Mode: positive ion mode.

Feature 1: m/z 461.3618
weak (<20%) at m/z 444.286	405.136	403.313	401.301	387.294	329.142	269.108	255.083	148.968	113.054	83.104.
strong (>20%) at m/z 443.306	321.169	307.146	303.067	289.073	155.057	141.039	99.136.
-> Ion formula C29H49O4+; adduct and structure open. A better scan would help confirm this. Some main peaks are unassigned, so the spectrum may be mixed. tR 85.5 min.

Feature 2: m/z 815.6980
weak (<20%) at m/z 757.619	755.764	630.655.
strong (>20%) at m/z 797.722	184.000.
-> Ion formula probably C47H96N2O6P+. A better scan would help confirm this. tR 85.3 min.
Annotated peaks: 184.000 = C3H7NO6P+ | 757.619 = C43H86N2O6P+ (loss of C4H10)

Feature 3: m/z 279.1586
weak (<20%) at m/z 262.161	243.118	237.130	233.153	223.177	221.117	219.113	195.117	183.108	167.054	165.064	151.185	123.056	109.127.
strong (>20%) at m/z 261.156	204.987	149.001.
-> Ion formula C16H23O4+; adduct and structure open. A better scan would help confirm this. Some main peaks are unassigned, so the spectrum may be mixed. tR 85.7 min.

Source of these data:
Sample origin: Mus musculus
Acquired on: LTQ Orbitrap Velos
Material: lung
Time: 2 days
Method: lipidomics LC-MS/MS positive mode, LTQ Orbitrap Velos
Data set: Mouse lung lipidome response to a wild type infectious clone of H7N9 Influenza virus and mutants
